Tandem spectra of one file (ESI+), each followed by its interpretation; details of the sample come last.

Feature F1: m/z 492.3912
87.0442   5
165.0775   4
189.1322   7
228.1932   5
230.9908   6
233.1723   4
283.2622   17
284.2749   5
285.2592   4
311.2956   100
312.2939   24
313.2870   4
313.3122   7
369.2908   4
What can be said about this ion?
[M+NH4]+ of C26H50O7; a weak lead is 2-[2-[2-(2-octadecanoyloxyethoxy)ethoxy]ethoxy]acetic acid, CCCCCCCCCCCCCCCCCC(=O)OCCOCCOCCOCC(=O)O or something close to it. RT = 8.0 min.
Ranked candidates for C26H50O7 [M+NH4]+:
- 2-[2-[2-(2-octadecanoyloxyethoxy)ethoxy]ethoxy]acetic acid, CCCCCCCCCCCCCCCCCC(=O)OCCOCCOCCOCC(=O)O (53%)
- none of these (47%)
Assigned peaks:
- m/z 313.2870 C23H37+
- m/z 311.2956 C20H39O2+
- m/z 283.2622 C18H35O2+
- m/z 87.0442 C4H7O2+

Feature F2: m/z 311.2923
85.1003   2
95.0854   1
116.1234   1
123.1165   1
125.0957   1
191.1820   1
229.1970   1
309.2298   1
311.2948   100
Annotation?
Tentative composition C20H39O2+. This scan alone may not settle the call. RT = 8.1 min.
Ranked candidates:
- oleyl acetate, CCCCCCCCC=CCCCCCCCCOC(C)=O as [M+H]+ (22%)
- Glycol stearate, CCCCCCCCCCCCCCCCCC(=O)OCCO as [M+H-H2O]+ (11%)
- Vaccenyl acetate, CCCCCCC=CCCCCCCCCCCOC(C)=O as [M+H]+ (5%)
- none of these (62%)
Assigned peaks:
- m/z 311.2948 C20H39O2+ precursor
- m/z 125.0957 C8H13O+
- m/z 123.1165 C9H15+
- m/z 95.0854 C7H11+
- m/z 85.1003 C6H13+

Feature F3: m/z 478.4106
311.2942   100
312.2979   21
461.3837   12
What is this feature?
Composition C26H56NO6+; not identified further. Some main peaks are unassigned, so the spectrum may be mixed. RT = 8.2 min

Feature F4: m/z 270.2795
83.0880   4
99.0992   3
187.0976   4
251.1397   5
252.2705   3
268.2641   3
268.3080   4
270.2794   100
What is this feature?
Tentative composition C17H36NO+. RT = 8.2 min

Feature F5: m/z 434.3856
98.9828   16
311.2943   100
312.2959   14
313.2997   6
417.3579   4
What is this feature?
Composition C24H52NO5+; not identified further. Some main peaks are unassigned, so the spectrum may be mixed. RT = 8.2 min

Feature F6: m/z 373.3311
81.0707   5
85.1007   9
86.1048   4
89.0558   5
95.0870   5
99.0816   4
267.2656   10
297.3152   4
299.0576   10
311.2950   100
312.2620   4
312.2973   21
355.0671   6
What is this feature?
Likely formula C22H44O4 ([M+H]+, ion C22H45O4+). This scan alone may not settle the call. RT = 8.2 min.
Ranked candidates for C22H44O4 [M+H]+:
- 2-(2-hydroxyethoxy)ethyl octadecanoate, CCCCCCCCCCCCCCCCCC(=O)OCCOCCO (35%)
- 2-(2-hydroxyethoxy)ethyl 16-methylheptadecanoate, CC(C)CCCCCCCCCCCCCCC(=O)OCCOCCO (15%)
- 2-(2-hydroxyethoxy)ethyl 2-octyldecanoate, CCCCCCCCC(CCCCCCCC)C(=O)OCCOCCO (6%)
- none of these (44%)
Assigned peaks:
- m/z 311.2950 C20H39O2+
- m/z 297.3152 C20H41O+
- m/z 85.1007 C6H13+
- m/z 81.0707 C6H9+

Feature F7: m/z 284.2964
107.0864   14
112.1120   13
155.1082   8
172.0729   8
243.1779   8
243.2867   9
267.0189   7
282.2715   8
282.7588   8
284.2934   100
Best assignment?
Tentative composition C18H38NO+. This scan alone may not settle the call. RT = 8.3 min

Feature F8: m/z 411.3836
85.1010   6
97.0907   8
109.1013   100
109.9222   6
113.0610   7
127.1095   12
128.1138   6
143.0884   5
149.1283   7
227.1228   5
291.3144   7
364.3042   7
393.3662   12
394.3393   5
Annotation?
Tentative composition C26H51O3+. RT = 8.4 min.
Ranked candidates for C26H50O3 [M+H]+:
- 4-(oxolan-2-yl)butan-2-yl octadecanoate, CCCCCCCCCCCCCCCCCC(=O)OC(C)CCC1CCCO1 (14%)
- 6-(oxiran-2-yl)hexyl octadecanoate, CCCCCCCCCCCCCCCCCC(=O)OCCCCCCC1CO1 (3%)
- none of these (83%)
Assigned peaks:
- m/z 109.1013 C8H13+
- m/z 85.1010 C6H13+

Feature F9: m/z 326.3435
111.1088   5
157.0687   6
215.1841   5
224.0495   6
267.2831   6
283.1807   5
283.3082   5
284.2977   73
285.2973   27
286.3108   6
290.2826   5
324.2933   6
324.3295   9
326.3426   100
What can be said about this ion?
Composition C21H44NO+; not identified further. This scan alone may not settle the call. RT = 8.4 min

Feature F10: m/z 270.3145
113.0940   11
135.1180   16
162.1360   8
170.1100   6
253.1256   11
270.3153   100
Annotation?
Tentative composition C18H40N+. RT = 8.5 min

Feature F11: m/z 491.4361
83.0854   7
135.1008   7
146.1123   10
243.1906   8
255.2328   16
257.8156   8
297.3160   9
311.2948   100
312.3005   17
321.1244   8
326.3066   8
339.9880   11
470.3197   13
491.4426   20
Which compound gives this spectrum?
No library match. No confident formula. Fragments with one fitting formula: 135.1008 C6H15O3+, 83.0854 C6H11+. RT = 8.5 min

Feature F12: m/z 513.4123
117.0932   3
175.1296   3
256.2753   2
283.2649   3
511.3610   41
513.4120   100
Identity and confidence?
Tentative composition C28H58NaO6+. Another ion of the same compound would help confirm this. RT = 8.5 min

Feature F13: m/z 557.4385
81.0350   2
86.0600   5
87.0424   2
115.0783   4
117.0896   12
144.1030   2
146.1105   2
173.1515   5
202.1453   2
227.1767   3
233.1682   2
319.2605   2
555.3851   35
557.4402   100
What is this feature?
Tentative composition C30H62NaO7+. Another ion of the same compound would help confirm this. RT = 8.5 min

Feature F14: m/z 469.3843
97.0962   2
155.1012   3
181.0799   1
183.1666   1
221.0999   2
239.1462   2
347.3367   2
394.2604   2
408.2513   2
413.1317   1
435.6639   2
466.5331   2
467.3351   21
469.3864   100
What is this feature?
Tentative composition C26H54NaO5+. Another ion of the same compound would help confirm this. RT = 8.5 min

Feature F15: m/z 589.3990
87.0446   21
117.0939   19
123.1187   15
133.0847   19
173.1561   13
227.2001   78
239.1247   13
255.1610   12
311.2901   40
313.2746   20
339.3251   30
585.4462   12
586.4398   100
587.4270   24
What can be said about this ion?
Tentative composition C40H54NaO2+. Another ion of the same compound would help confirm this. Some main peaks are unassigned, so the spectrum may be mixed. RT = 8.5 min

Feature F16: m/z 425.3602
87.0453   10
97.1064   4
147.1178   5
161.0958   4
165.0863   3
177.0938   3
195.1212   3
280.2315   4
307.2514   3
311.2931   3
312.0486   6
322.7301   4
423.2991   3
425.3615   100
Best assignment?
Tentative composition C26H49O4+. This scan alone may not settle the call. RT = 8.5 min

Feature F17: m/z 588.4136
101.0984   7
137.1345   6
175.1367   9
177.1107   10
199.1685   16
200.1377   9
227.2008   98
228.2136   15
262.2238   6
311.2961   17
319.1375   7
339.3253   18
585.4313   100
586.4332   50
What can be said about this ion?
Tentative composition C31H58NO9+. This scan alone may not settle the call. RT = 8.6 min

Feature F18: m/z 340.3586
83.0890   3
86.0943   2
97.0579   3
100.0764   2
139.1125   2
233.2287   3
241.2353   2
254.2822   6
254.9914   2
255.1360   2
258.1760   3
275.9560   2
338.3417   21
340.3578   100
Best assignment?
Composition C22H46NO+; not identified further. This scan alone may not settle the call. RT = 8.6 min

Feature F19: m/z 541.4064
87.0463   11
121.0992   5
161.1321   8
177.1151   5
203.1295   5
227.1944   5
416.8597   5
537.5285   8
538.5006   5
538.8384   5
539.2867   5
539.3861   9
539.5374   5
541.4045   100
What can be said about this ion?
Tentative composition C29H58NaO7+. Another ion of the same compound would help confirm this. RT = 8.6 min

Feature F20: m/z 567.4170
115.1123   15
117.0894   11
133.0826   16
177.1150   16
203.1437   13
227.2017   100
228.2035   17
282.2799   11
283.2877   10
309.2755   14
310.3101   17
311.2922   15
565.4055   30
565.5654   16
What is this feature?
Composition C40H55O2+; not identified further. This scan alone may not settle the call. RT = 8.6 min

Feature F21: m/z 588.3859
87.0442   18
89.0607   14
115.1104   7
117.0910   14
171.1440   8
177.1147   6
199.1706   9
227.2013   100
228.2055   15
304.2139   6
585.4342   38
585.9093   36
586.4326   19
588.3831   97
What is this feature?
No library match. No confident formula. Fragments with one fitting formula: 117.0910 C6H13O2+, 87.0442 C4H7O2+. RT = 8.6 min

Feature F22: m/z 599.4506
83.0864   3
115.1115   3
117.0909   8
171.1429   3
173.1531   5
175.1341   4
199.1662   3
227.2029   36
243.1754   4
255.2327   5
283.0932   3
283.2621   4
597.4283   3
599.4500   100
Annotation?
Tentative composition C32H64NaO8+. Another ion of the same compound would help confirm this. RT = 8.6 min

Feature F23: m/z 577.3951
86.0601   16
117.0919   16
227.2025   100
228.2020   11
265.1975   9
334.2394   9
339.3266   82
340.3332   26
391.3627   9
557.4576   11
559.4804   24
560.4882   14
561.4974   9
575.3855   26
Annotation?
Tentative composition C30H57O10+. RT = 8.6 min

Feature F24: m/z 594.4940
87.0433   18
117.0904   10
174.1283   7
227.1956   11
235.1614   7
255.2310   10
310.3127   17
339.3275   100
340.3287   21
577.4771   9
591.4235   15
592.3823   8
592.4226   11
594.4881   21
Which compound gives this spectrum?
Tentative composition C32H68NO8+. Another ion of the same compound would help confirm this. Some main peaks are unassigned, so the spectrum may be mixed. RT = 8.6 min

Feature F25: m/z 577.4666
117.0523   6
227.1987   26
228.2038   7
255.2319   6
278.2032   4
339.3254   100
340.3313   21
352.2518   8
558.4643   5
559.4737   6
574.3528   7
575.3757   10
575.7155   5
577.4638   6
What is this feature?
Tentative composition C32H65O8+. RT = 8.7 min.
Assigned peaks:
- m/z 577.4638 C32H65O8+ precursor
- m/z 339.3254 C22H43O2+
- m/z 255.2319 C16H31O2+
- m/z 227.1987 C14H27O2+

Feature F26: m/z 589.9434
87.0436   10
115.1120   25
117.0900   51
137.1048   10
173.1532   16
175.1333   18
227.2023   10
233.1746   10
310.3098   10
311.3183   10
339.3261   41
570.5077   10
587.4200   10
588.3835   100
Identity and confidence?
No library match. No confident formula. Fragments with one fitting formula: 115.1120 C7H15O+, 87.0436 C4H7O2+. RT = 8.7 min

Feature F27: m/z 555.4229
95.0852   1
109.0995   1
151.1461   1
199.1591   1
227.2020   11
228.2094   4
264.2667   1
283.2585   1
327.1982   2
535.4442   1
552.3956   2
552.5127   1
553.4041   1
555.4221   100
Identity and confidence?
Tentative composition C30H60NaO7+. RT = 8.7 min

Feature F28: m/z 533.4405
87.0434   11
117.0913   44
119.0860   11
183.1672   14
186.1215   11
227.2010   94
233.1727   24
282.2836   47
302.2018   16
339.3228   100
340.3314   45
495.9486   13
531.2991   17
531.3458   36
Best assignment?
Tentative composition C30H61O7+. This scan alone may not settle the call. RT = 8.7 min

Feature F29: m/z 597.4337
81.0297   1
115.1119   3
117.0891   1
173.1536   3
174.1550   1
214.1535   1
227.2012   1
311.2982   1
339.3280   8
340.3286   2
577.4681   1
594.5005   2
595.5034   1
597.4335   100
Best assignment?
Tentative composition C32H62NaO8+. Another ion of the same compound would help confirm this. RT = 8.7 min

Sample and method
Species: Homo sapiens
Acquired on: maXis impact HD
Preparation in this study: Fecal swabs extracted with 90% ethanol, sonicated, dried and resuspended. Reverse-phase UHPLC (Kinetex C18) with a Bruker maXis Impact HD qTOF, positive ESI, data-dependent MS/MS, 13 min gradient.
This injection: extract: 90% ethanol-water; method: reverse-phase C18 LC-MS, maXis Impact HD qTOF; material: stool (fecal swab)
Project: American Gut Phase 1 - Metabolomics
